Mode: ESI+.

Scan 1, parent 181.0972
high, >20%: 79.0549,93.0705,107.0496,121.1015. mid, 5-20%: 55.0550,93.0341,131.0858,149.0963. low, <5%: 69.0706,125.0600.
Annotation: Ion formula probably C9H13N2O2+. tR 1692 s.
Peak assignments: 125.0600 = C7H9O2+ (C2H4N2 lost) | 107.0496 = C7H7O+ (C2H6N2O lost) | 93.0705 = C7H9+ (C2H4N2O2 lost) | 93.0341 = C6H5O+ (C3H8N2O lost) | 79.0549 = C6H7+ (C3H6N2O2 lost) | 55.0550 = C4H7+ (C5H6N2O2 lost)

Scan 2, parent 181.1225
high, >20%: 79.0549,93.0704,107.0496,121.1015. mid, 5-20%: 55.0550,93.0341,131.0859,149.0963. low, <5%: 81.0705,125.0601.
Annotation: Ion C11H17O2+, likely [M+H]+ of C11H16O2; structure open. tR 1712 s.
Peak assignments: 149.0963 = C10H13O+ (CH4O lost) | 131.0859 = C10H11+ (CH6O2 lost) | 125.0601 = C7H9O2+ (C4H8 lost) | 121.1015 = C9H13+ (C2H4O2 lost) | 107.0496 = C7H7O+ (C4H10O lost) | 93.0704 = C7H9+ (C4H8O2 lost) | 93.0341 = C6H5O+ (C5H12O lost) | 81.0705 = C6H9+ (C5H8O2 lost) | 79.0549 = C6H7+ (C5H10O2 lost) | 55.0550 = C4H7+ (C7H10O2 lost)

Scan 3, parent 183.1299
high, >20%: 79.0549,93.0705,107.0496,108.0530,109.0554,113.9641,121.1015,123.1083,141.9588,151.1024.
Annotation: Precursor loses C2H4O2 to 123.1083. tR 1692 s.

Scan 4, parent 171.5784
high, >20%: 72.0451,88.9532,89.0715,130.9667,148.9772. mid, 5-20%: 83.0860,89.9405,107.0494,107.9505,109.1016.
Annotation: No confident match or formula. tR 1697 s.

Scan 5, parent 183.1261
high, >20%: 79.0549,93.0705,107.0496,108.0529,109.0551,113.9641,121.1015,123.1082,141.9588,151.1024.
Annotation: Low-mass fragments fit 121.1015 C9H13+. tR 1693 s.

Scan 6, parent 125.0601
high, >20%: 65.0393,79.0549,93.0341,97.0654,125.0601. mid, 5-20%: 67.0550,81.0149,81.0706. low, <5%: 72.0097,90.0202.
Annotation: Tentatively Guaiacol, COc1ccccc1O (C7H8O2, [M+H]+). tR 1691 s.
Peak assignments: 125.0601 = C7H9O2+ (precursor) | 97.0654 = C6H9O+ (CO lost) | 93.0341 = C6H5O+ (CH4O lost) | 81.0706 = C6H9+ (CO2 lost) | 79.0549 = C6H7+ (CH2O2 lost) | 67.0550 = C5H7+ (C2H2O2 lost) | 65.0393 = C5H5+ (C2H4O2 lost)
Candidates for C7H8O2 [M+H]+, with the chance of each: Guaiacol, COc1ccccc1O (66%) | methyl (E)-hex-2-en-4-ynoate, CC#CC=CC(=O)OC (7%) | cyclopenta-2,4-dien-1-ylidene(methoxy)methanol, COC(O)=C1C=CC=C1 (7%) | none of these (20%)

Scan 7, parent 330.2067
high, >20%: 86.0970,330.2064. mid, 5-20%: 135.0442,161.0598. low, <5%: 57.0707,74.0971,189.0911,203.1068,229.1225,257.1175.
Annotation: Tentatively Retrofractamide C, CC(C)CNC(=O)C=CCCCCC=Cc1ccc2c(c1)OCO2 or a related isomer (C20H27NO3, [M+H]+). tR 1711 s.
Peak assignments: 330.2064 = C20H28NO3+ (precursor) | 257.1175 = C16H17O3+ (C4H11N lost) | 229.1225 = C15H17O2+ (C5H11NO lost) | 203.1068 = C13H15O2+ (C7H13NO lost) | 189.0911 = C12H13O2+ (C8H15NO lost) | 161.0598 = C10H9O2+ (C10H19NO lost) | 135.0442 = C8H7O2+ (C12H21NO lost) | 86.0970 = C5H12N+ | 74.0971 = C4H12N+ | 57.0707 = C4H9+
Candidates for C20H27NO3 [M+H]+, with the chance of each: Retrofractamide C, CC(C)CNC(=O)C=CCCCCC=Cc1ccc2c(c1)OCO2 (28%) | none of these (72%)

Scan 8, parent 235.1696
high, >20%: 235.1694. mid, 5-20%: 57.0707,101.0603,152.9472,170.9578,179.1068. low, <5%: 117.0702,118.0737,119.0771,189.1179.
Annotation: Tentatively 3,5-Ditert-butyl-4-hydroxybenzaldehyde, CC(C)(C)c1cc(C=O)cc(C(C)(C)C)c1O (C15H22O2, [M+H]+). tR 1709 s.
Peak assignments: 235.1694 = C15H23O2+ (precursor) | 179.1068 = C11H15O2+ (C4H8 lost) | 117.0702 = C9H9+ (C6H14O2 lost) | 101.0603 = C5H9O2+ (C10H14 lost) | 57.0707 = C4H9+ (C11H14O2 lost)
Candidates for C15H22O2 [M+H]+, with the chance of each: 3,5-Ditert-butyl-4-hydroxybenzaldehyde, CC(C)(C)c1cc(C=O)cc(C(C)(C)C)c1O (62%) | 3,5-Di-tert-butylsalicylaldehyde, CC(C)(C)c1cc(C=O)c(O)c(C(C)(C)C)c1 (16%) | none of these (22%)

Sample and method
Organism or sample type: Piper auritum
Acquired on: Q Exactive
Material: stem
Study: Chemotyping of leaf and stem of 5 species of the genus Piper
